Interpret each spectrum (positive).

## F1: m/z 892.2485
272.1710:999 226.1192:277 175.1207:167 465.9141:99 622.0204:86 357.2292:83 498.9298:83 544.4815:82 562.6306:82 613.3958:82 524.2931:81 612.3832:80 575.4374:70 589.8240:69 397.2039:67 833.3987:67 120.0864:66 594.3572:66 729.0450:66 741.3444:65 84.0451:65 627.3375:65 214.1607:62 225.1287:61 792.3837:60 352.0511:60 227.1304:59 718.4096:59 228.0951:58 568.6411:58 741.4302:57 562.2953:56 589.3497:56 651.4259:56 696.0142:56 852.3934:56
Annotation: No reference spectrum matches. Formula: undetermined. Small ions: 84.0451 C4H6NO+. Eluted at 209 s.

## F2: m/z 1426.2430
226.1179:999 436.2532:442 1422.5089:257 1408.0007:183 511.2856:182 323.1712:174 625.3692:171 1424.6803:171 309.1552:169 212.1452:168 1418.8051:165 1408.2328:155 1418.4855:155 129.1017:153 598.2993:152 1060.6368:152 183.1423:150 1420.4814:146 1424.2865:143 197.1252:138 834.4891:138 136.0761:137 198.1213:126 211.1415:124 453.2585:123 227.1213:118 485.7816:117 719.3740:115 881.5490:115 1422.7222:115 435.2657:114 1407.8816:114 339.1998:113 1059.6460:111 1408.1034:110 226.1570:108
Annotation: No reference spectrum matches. Formula: undetermined. Neutral losses: H2O to 1408.2328. Small ions: 136.0761 C8H10NO+. Eluted at 303 s.

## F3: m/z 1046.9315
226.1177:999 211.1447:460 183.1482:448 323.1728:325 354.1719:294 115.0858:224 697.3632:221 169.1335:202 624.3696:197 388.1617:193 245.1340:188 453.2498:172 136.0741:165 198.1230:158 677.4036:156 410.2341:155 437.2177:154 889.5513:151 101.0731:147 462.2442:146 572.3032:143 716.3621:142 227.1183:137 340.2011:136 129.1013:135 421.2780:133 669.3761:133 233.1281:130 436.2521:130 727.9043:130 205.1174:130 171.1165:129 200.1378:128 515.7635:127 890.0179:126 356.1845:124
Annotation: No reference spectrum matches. Formula: undetermined. Small ions: 171.1165 C13H15+, 115.0858 C5H11N2O+. Eluted at 303 s.

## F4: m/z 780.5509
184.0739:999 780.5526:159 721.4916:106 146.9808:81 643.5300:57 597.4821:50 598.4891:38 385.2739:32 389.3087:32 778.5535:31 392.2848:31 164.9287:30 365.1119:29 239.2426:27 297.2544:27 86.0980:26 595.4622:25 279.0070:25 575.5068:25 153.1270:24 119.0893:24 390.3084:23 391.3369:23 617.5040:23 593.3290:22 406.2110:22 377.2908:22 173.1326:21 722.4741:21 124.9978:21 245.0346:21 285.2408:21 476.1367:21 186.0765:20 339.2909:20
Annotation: Ion C44H79NO8P+, likely [M+H]+ of C44H78NO8P; structure open. Likely class: Glycerophospholipids. Eluted at 540 s.
Peaks: 780.5526 precursor; 643.5300 C41H71O5+ (loss of C3H8NO3P); 184.0739 C5H15NO4P+

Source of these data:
Source: Homo sapiens
MS platform: maXis
Material: breast milk
Extract: methanol-water (4:1)
Method: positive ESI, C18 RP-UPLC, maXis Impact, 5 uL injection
Clinical group: healthy
